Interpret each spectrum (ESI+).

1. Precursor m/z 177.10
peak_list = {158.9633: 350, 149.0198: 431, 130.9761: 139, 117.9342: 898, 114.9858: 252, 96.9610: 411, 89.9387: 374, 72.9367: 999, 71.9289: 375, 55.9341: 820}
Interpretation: Likely inorganic or metal-containing ion. Estimated probability 0.80. It comes off at 20.0 min.

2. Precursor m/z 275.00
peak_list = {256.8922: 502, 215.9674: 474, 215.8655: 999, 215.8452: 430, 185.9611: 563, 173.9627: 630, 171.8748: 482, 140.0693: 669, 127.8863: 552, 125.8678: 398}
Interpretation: Likely inorganic or metal-containing ion. A better scan would help confirm this. Estimated probability 0.78. It comes off at 20.0 min.

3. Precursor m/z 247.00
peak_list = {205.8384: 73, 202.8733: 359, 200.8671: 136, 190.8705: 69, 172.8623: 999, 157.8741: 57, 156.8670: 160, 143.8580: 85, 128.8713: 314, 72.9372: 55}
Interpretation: Likely inorganic or metal-containing ion. Estimated probability 0.80. It comes off at 20.0 min.

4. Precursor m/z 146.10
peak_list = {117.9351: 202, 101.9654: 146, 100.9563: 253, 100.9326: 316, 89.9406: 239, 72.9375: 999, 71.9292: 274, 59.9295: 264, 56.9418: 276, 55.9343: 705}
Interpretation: Likely inorganic or metal-containing ion. Estimated probability 0.80. It comes off at 20.0 min.

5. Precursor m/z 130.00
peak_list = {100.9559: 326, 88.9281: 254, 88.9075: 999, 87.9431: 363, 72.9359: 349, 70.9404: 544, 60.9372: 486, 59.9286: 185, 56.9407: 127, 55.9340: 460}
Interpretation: Likely inorganic or metal-containing ion. Estimated probability 0.80. It comes off at 20.0 min.

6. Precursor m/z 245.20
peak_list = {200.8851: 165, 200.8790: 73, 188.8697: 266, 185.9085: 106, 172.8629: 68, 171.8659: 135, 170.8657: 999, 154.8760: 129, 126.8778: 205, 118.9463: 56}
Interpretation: Likely inorganic or metal-containing ion. Estimated probability 0.80. It comes off at 20.0 min.

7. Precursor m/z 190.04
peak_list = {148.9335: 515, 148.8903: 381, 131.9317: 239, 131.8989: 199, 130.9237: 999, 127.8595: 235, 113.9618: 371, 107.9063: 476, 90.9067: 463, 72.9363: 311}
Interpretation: Likely inorganic or metal-containing ion. A better scan would help confirm this. Estimated probability 0.78. It comes off at 20.0 min.

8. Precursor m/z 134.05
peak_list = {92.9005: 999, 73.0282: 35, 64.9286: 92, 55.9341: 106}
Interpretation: Likely inorganic or metal-containing ion. Estimated probability 0.80. It comes off at 20.0 min.

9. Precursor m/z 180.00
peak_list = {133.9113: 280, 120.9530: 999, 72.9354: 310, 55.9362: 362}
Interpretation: Likely inorganic or metal-containing ion. A better scan would help confirm this. Estimated probability 0.78. It comes off at 20.0 min.

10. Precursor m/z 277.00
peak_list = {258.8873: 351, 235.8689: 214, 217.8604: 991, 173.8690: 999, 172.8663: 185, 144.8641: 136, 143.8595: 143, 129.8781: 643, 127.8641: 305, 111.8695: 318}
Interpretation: Likely inorganic or metal-containing ion. Estimated probability 0.80. It comes off at 20.0 min.

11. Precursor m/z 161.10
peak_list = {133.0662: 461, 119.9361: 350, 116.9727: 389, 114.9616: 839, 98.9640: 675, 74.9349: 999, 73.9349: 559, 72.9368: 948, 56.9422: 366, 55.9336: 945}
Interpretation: Likely inorganic or metal-containing ion. Estimated probability 0.80. It comes off at 20.0 min.

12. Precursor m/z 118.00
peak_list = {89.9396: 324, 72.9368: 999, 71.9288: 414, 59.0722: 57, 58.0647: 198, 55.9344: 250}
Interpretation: Likely inorganic or metal-containing ion. Estimated probability 0.80. It comes off at 20.0 min.

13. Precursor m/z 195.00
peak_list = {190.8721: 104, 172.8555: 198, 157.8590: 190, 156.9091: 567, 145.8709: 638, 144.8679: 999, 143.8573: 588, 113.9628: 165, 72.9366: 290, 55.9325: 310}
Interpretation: Likely inorganic or metal-containing ion. A better scan would help confirm this. Estimated probability 0.78. It comes off at 20.0 min.

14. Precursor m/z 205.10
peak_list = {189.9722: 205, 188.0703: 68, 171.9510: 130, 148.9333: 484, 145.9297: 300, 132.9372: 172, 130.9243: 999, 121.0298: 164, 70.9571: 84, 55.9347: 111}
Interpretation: Likely inorganic or metal-containing ion. A better scan would help confirm this. Estimated probability 0.78. It comes off at 20.0 min.

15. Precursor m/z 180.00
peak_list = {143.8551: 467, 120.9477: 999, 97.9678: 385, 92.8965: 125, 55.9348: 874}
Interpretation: Likely inorganic or metal-containing ion. Estimated probability 0.80. It comes off at 20.0 min.

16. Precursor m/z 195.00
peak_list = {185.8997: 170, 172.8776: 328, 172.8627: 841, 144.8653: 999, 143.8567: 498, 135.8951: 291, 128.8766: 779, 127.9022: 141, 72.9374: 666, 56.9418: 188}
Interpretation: Likely inorganic or metal-containing ion. A better scan would help confirm this. Estimated probability 0.78. It comes off at 20.0 min.

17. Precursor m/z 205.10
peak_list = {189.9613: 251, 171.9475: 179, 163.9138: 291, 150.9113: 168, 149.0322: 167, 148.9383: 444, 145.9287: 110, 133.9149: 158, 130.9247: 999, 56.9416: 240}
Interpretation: Likely inorganic or metal-containing ion. A better scan would help confirm this. Estimated probability 0.78. It comes off at 20.0 min.

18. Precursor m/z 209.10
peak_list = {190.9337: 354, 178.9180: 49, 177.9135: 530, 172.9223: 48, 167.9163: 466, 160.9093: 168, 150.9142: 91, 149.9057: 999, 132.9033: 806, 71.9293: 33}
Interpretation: Likely inorganic or metal-containing ion. Estimated probability 0.80. It comes off at 20.0 min.

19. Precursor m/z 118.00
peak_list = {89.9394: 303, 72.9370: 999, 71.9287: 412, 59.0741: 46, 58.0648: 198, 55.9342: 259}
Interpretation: Likely inorganic or metal-containing ion. Estimated probability 0.80. It comes off at 20.0 min.

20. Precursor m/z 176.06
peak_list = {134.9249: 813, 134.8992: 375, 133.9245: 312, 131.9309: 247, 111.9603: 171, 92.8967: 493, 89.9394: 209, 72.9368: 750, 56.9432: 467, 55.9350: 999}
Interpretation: Likely inorganic or metal-containing ion. Estimated probability 0.80. It comes off at 20.0 min.

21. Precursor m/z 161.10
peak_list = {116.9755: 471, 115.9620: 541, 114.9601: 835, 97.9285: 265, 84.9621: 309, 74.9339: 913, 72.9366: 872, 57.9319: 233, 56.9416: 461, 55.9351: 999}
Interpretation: Likely inorganic or metal-containing ion. Estimated probability 0.80. It comes off at 20.0 min.

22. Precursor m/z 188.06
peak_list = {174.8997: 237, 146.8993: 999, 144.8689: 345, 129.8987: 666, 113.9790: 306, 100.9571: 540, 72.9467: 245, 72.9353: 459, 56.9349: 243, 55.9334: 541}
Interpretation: Likely inorganic or metal-containing ion. A better scan would help confirm this. Estimated probability 0.78. It comes off at 20.0 min.

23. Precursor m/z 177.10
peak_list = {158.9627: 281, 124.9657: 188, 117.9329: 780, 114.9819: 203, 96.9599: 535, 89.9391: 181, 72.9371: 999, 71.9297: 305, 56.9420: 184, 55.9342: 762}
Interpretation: Likely inorganic or metal-containing ion. Estimated probability 0.80. It comes off at 20.0 min.

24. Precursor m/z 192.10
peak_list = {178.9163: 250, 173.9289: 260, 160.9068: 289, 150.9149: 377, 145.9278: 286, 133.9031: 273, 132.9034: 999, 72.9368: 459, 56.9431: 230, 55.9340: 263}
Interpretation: Likely inorganic or metal-containing ion. Estimated probability 0.80. It comes off at 20.0 min.

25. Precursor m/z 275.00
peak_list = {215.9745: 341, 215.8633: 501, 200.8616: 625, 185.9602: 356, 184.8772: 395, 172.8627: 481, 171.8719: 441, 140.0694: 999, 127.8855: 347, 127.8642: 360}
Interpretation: Likely inorganic or metal-containing ion. A better scan would help confirm this. Estimated probability 0.78. It comes off at 20.0 min.

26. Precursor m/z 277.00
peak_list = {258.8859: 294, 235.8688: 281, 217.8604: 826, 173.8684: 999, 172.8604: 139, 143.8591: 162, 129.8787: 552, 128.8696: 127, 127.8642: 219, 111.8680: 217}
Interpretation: Likely inorganic or metal-containing ion. Estimated probability 0.80. It comes off at 20.0 min.

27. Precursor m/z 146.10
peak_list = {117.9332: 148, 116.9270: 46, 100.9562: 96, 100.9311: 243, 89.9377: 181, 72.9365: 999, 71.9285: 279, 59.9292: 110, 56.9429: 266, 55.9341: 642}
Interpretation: Likely inorganic or metal-containing ion. Estimated probability 0.80. It comes off at 20.0 min.

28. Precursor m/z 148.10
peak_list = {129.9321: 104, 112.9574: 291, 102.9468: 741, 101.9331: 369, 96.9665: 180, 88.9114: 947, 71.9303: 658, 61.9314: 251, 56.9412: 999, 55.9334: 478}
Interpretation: Likely inorganic or metal-containing ion. A better scan would help confirm this. Estimated probability 0.78. It comes off at 20.0 min.

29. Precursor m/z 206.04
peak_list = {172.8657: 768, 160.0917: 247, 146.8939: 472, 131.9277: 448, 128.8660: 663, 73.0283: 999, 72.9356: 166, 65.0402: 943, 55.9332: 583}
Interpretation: Likely inorganic or metal-containing ion. A better scan would help confirm this. Estimated probability 0.78. It comes off at 20.0 min.

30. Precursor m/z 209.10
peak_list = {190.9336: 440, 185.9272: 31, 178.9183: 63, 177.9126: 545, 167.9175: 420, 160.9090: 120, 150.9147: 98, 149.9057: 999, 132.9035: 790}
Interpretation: Likely inorganic or metal-containing ion. Estimated probability 0.80. It comes off at 20.0 min.

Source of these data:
Species: Mus musculus
Acquired on: ABI Sciex 5600 TripleTOF
Study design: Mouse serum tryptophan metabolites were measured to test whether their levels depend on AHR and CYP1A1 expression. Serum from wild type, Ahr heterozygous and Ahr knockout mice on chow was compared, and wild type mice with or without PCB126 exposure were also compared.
Material: serum
Genotype: Ahr heterozygous (Ahr+/-)
Treatment: none (chow diet)
Sample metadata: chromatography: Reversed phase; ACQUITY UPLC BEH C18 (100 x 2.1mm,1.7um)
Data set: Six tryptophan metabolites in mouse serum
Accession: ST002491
